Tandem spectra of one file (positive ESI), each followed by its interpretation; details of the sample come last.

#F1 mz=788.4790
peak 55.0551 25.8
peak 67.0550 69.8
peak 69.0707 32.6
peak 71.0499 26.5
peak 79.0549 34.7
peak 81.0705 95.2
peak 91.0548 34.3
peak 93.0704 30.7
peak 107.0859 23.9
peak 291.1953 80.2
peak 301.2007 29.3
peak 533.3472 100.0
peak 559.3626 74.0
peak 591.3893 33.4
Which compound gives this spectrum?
Low-mass fragments fit 107.0859 C8H11+, 93.0704 C7H9+, 91.0548 C7H7+. Often a marker: 91.0548 (benzyl or tropylium); isomers are possible. Collision energy 27.5.

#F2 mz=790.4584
peak 55.0551 26.6 = C4H7+
peak 67.0551 100.0 = C5H7+
peak 69.0707 25.4 = C5H9+
peak 79.0549 45.3 = C6H7+
peak 81.0706 87.4 = C6H9+
peak 91.0548 35.0 = C7H7+
peak 93.0704 54.2 = C7H9+
peak 95.0861 26.6 = C7H11+
peak 107.0860 31.2 = C8H11+
peak 109.1015 37.8 = C8H13+
peak 229.1434 27.8 = C12H21O4+
peak 269.1748 58.7 = C15H25O4+
peak 423.2743 41.3 = C24H39O6+
peak 593.3685 26.9 = C33H53O9+
What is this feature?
Likely formula C39H64O15 ([M+NH4]+, ion C39H68NO15+). (p = 0.77). Collision energy 27.5.

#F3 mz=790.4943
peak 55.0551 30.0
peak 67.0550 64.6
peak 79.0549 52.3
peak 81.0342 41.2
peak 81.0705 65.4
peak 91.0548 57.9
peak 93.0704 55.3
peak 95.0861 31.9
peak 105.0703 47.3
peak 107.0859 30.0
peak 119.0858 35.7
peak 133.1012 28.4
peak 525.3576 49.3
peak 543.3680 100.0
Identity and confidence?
Low-mass fragments fit 133.1012 C10H13+, 119.0858 C9H11+, 107.0859 C8H11+, 105.0703 C8H9+, 95.0861 C7H11+, 93.0704 C7H9+, 91.0548 C7H7+. Often a marker: 91.0548 (benzyl or tropylium); isomers are possible. Collision energy 27.5.

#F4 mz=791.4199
peak 67.0550 15.8 = C5H7+
peak 79.0549 12.8 = C6H7+
peak 81.0342 14.2 = C5H5O+
peak 81.0706 13.7 = C6H9+
peak 91.0548 10.7 = C7H7+
peak 93.0704 14.4 = C7H9+
peak 105.0703 7.8 = C8H9+
peak 267.1586 9.8 = C15H23O4+
peak 301.0899 8.0 = C11H18NaO8+
peak 465.2101 14.0 = C22H34NaO9+
peak 543.3688 10.1 = C33H51O6+
peak 544.3715 23.1
peak 705.3453 34.3 = C35H54NaO13+ (C5H10O lost)
peak 791.4179 100.0 = C40H64NaO14+ (precursor)
What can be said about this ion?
Likely formula C40H64O14 ([M+Na]+, ion C40H64NaO14+). (p = 0.80). Collision energy 27.5.

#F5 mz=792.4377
peak 67.0551 5.9 = C5H7+
peak 70.0660 87.2 = C4H8N+
peak 81.0343 13.6 = C5H5O+
peak 142.0868 5.9 = C7H12NO2+
peak 254.1753 9.3 = C14H24NO3+
peak 267.1585 5.9 = C15H23O4+
peak 296.1857 10.2 = C16H26NO4+
peak 314.1966 9.9 = C16H28NO5+
peak 370.2224 7.1 = C19H32NO6+
peak 388.2325 12.9 = C19H34NO7+
peak 580.3486 100.0 = C31H50NO9+
peak 581.3537 6.7
peak 742.4014 74.4 = C37H60NO14+ (CH6O2 lost)
peak 743.4066 6.0
Annotation?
Likely formula C38H65NO16 ([M+H]+, ion C38H66NO16+). (p = 0.78). Collision energy 27.5.

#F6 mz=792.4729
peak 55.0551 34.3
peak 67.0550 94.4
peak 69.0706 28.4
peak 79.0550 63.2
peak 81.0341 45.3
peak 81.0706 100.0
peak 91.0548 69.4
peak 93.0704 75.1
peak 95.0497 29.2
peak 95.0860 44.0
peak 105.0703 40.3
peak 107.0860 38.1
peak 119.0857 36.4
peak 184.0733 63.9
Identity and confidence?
Low-mass fragments fit 119.0857 C9H11+, 107.0860 C8H11+, 105.0703 C8H9+, 95.0860 C7H11+, 95.0497 C6H7O+, 93.0704 C7H9+, 91.0548 C7H7+, 81.0341 C5H5O+. Often a marker: 91.0548 (benzyl or tropylium); isomers are possible. Collision energy 27.5.

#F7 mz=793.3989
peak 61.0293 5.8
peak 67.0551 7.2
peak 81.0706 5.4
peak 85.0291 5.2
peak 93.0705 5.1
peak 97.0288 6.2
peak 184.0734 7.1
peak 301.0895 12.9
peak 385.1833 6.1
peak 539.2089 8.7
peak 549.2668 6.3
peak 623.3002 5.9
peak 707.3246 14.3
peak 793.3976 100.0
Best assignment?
Low-mass fragments fit 97.0288 C5H5O2+, 93.0705 C7H9+. Collision energy 27.5.

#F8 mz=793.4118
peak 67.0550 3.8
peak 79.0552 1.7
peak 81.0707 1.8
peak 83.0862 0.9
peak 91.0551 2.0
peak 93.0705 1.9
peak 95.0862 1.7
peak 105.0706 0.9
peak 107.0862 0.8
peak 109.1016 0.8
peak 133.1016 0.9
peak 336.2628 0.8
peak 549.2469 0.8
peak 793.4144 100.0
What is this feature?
Low-mass fragments fit 133.1016 C10H13+, 109.1016 C8H13+, 93.0705 C7H9+. Collision energy 27.5.

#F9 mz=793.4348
peak 61.0293 4.9 = C2H5O2+
peak 67.0550 5.6 = C5H7+
peak 71.0500 4.0 = C4H7O+
peak 73.0292 3.8 = C3H5O2+
peak 79.0550 3.8 = C6H7+
peak 81.0706 7.2 = C6H9+
peak 85.0291 4.8 = C4H5O2+
peak 91.0548 3.5 = C7H7+
peak 93.0706 3.6 = C7H9+
peak 97.0291 4.4 = C5H5O2+
peak 243.0843 3.6 = C9H16NaO6+
peak 485.2360 10.5 = C22H38NaO10+
peak 549.2674 3.9 = C27H42NaO10+
peak 793.4344 100.0 = C40H66NaO14+ (precursor)
Annotation?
Ion formula probably C40H66NaO14+. (p = 0.63). Collision energy 27.5.

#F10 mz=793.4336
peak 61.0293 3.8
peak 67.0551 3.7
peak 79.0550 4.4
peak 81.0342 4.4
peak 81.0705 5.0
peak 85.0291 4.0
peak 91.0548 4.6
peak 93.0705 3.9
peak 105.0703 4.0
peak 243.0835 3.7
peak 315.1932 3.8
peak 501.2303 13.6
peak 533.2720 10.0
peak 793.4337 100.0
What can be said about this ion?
Low-mass fragments fit 105.0703 C8H9+, 93.0705 C7H9+, 91.0548 C7H7+, 81.0705 C6H9+. Often a marker: 91.0548 (benzyl or tropylium); isomers are possible. Collision energy 27.5.

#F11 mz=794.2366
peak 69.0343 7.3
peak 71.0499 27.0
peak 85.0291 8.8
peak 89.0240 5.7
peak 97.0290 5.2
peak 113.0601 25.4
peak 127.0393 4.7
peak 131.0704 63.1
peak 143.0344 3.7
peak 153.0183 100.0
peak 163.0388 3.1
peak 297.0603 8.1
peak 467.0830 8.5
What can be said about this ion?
Low-mass fragments fit 131.0704 C6H11O3+, 113.0601 C6H9O2+, 97.0290 C5H5O2+. Collision energy 27.5.

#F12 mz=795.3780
peak 409.1837 100.0 = C19H30NaO8+
peak 410.1868 3.2
What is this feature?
Ion formula probably C38H60NaO16+. (p = 0.81). Collision energy 27.5.

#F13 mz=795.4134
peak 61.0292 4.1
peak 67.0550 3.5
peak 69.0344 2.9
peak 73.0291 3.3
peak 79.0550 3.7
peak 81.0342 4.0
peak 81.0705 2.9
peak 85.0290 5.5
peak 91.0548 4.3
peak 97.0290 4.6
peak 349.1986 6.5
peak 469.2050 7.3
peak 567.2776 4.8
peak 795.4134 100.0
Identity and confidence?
Low-mass fragments fit 97.0290 C5H5O2+, 91.0548 C7H7+, 85.0290 C4H5O2+, 81.0705 C6H9+. Often a marker: 91.0548 (benzyl or tropylium); isomers are possible. Collision energy 27.5.

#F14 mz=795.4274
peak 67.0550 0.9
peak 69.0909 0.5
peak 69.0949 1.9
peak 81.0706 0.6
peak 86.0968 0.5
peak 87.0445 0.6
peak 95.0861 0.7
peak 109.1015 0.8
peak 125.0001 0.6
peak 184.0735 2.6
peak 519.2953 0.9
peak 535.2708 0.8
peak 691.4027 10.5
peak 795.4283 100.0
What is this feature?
Low-mass fragments fit 109.1015 C8H13+, 95.0861 C7H11+, 87.0445 C4H7O2+. Collision energy 27.5.

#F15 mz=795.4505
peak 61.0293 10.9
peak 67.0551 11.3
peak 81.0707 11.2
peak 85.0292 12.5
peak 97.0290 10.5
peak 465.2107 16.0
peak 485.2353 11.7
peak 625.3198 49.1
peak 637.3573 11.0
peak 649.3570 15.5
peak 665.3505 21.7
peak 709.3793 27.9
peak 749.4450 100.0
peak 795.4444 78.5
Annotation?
Losses from the precursor: CH2O2 to 749.4450. Low-mass fragments fit 97.0290 C5H5O2+. Collision energy 27.5.

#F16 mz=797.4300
peak 61.0293 3.8 = C2H5O2+
peak 67.0550 4.8 = C5H7+
peak 79.0550 4.4 = C6H7+
peak 81.0341 3.9 = C5H5O+
peak 81.0707 5.5 = C6H9+
peak 85.0290 5.3 = C4H5O2+
peak 91.0550 3.6 = C7H7+
peak 93.0707 3.3 = C7H9+
peak 97.0290 3.8 = C5H5O2+
peak 243.0853 3.5
peak 443.1878 5.2 = C19H32NaO10+
peak 487.2161 7.2
peak 551.2827 6.5 = C27H44NaO10+
peak 797.4285 100.0 = C39H66NaO15+ (precursor)
What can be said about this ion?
Ion formula probably C39H66NaO15+. (p = 0.56). Collision energy 27.5.

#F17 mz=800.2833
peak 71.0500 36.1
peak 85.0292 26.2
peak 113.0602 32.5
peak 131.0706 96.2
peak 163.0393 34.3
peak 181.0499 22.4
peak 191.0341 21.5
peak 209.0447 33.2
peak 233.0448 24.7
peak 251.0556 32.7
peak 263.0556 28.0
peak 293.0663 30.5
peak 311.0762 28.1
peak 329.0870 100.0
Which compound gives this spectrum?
Low-mass fragments fit 131.0706 C6H11O3+, 113.0602 C6H9O2+. Collision energy 27.5.

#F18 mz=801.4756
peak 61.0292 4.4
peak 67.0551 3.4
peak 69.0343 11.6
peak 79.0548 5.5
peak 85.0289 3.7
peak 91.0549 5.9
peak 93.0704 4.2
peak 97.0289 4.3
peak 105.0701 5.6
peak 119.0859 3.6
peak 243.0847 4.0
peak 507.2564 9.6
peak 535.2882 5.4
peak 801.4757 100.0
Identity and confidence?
Low-mass fragments fit 119.0859 C9H11+, 105.0701 C8H9+, 97.0289 C5H5O2+, 93.0704 C7H9+, 85.0289 C4H5O2+, 79.0548 C6H7+. Collision energy 27.5.

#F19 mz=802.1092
peak 187.0390 3.7
peak 213.0183 3.1
peak 215.0338 3.3
peak 231.0287 16.4 = C12H7O5+
peak 259.0238 28.4 = C13H7O6+
peak 275.0184 3.1
peak 277.0342 100.0 = C13H9O7+
peak 303.0134 35.4
peak 465.0659 3.2
Identity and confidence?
[M+NH4]+ of C34H24O22; a weak lead is Pedunculagin, O=C1OCC2OC(O)C3OC(=O)c4cc(O)c(O)c(O)c4-c4c(cc(O)c(O)c4O)C(=O)OC3C2OC(=O)c2cc(O)c(O)c(O)c2-c2c1cc(O)c(O)c2O or something close to it. (p = 0.53). Collision energy 27.5.
Possible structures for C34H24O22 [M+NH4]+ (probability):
Pedunculagin, O=C1OCC2OC(O)C3OC(=O)c4cc(O)c(O)c(O)c4-c4c(cc(O)c(O)c4O)C(=O)OC3C2OC(=O)c2cc(O)c(O)c(O)c2-c2c1cc(O)c(O)c2O: 0.18
other: 0.82

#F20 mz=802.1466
peak 79.0186 5.9 = C5H3O+
peak 143.0341 6.6 = C6H7O4+
peak 153.0184 100.0 = C7H5O4+
Annotation?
Ion formula probably C35H32NO21+. (p = 0.88). Collision energy 27.5.

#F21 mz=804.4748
peak 67.0551 62.3 = C5H7+
peak 79.0550 39.5 = C6H7+
peak 81.0343 76.4 = C5H5O+
peak 81.0706 56.8 = C6H9+
peak 91.0549 57.4 = C7H7+
peak 93.0705 37.5 = C7H9+
peak 105.0704 45.1 = C8H9+
peak 107.0860 35.1 = C8H11+
peak 109.1017 48.2 = C8H13+
peak 133.1014 67.7 = C10H13+
peak 253.1438 100.0 = C14H21O4+
peak 267.1594 65.3 = C15H23O4+
peak 365.2328 31.9 = C21H33O5+
peak 557.3478 96.7
Best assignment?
Likely formula C40H66O15 ([M+NH4]+, ion C40H70NO15+). (p = 0.81). Collision energy 27.5.

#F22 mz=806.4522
peak 67.0551 100.0 = C5H7+
peak 69.0707 53.5 = C5H9+
peak 79.0549 84.6 = C6H7+
peak 81.0342 65.0 = C5H5O+
peak 81.0705 87.7 = C6H9+
peak 91.0548 82.6 = C7H7+
peak 93.0704 65.1 = C7H9+
peak 95.0497 50.2 = C6H7O+
peak 97.0653 68.9 = C6H9O+
peak 105.0703 51.0 = C8H9+
peak 119.0858 37.7 = C9H11+
peak 193.1223 38.6 = C12H17O2+
peak 211.1328 48.6 = C12H19O3+
peak 285.1694 39.4 = C15H25O5+
Best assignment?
Ion formula probably C39H68NO16+. (p = 0.77). Collision energy 27.5.

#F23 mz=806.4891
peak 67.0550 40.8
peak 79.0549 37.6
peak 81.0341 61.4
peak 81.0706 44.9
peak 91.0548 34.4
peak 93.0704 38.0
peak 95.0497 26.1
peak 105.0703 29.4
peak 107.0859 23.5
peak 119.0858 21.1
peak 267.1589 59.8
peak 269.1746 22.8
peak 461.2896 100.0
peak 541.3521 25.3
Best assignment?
Low-mass fragments fit 119.0858 C9H11+, 107.0859 C8H11+, 105.0703 C8H9+, 95.0497 C6H7O+, 93.0704 C7H9+, 91.0548 C7H7+. Often a marker: 91.0548 (benzyl or tropylium); isomers are possible. Collision energy 27.5.

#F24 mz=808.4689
peak 67.0550 100.0 = C5H7+
peak 69.0706 44.9 = C5H9+
peak 79.0549 65.5 = C6H7+
peak 81.0342 59.0 = C5H5O+
peak 81.0706 88.1 = C6H9+
peak 91.0548 69.5 = C7H7+
peak 93.0704 59.0 = C7H9+
peak 95.0496 40.2 = C6H7O+
peak 95.0861 40.5 = C7H11+
peak 105.0703 50.9 = C8H9+
peak 109.1016 41.5 = C8H13+
peak 119.0858 41.3 = C9H11+
peak 193.1223 46.8 = C12H17O2+
peak 211.1328 54.4 = C12H19O3+
Annotation?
Ion formula probably C39H70NO16+. (p = 0.56). Collision energy 27.5.

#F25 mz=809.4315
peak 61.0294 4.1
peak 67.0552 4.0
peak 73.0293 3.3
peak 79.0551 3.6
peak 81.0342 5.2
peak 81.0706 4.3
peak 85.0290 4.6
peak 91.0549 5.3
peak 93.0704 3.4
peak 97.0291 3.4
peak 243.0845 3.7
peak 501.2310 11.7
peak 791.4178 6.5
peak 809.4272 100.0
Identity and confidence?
Low-mass fragments fit 93.0704 C7H9+, 85.0290 C4H5O2+. Collision energy 27.5.

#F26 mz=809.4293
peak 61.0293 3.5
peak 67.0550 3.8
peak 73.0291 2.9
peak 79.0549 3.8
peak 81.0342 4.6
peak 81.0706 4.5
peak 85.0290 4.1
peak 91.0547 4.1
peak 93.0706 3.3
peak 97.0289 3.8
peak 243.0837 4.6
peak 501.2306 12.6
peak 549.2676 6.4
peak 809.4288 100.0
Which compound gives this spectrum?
Low-mass fragments fit 97.0289 C5H5O2+, 91.0547 C7H7+, 85.0290 C4H5O2+. Often a marker: 91.0547 (benzyl or tropylium); isomers are possible. Collision energy 27.5.

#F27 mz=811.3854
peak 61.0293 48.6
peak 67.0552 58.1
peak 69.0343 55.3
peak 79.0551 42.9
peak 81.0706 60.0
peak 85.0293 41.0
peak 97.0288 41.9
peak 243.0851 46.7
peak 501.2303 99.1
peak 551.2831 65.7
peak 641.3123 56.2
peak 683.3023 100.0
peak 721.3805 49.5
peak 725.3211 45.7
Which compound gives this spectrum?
Low-mass fragments fit 97.0288 C5H5O2+. Collision energy 27.5.

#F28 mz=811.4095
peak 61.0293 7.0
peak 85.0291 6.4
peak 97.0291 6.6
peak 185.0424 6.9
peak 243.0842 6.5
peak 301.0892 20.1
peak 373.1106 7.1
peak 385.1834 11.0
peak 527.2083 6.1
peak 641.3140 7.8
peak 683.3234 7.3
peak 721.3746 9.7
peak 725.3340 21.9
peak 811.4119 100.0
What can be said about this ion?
No confident match or formula. Collision energy 27.5.

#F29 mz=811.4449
peak 61.0293 5.9 = C2H5O2+
peak 67.0550 4.1 = C5H7+
peak 79.0550 4.9 = C6H7+
peak 81.0342 5.0 = C5H5O+
peak 81.0706 4.3 = C6H9+
peak 85.0291 5.5 = C4H5O2+
peak 91.0549 3.8 = C7H7+
peak 93.0705 4.5 = C7H9+
peak 97.0291 4.8 = C5H5O2+
peak 243.0841 3.8 = C9H16NaO6+
peak 283.1516 5.6 = C13H24NaO5+
peak 501.2303 16.4 = C22H38NaO11+
peak 551.2821 8.5 = C27H44NaO10+
peak 811.4453 100.0 = C40H68NaO15+ (precursor)
Identity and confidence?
Ion formula probably C40H68NaO15+. (p = 0.56). Collision energy 27.5.

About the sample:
Organism listed for the study: Bergenia purpurascens
Mass spectrometer: Q Exactive
Study: Reference metabolome of Bergenia purpurascens, several tissues, redundant spectra removed
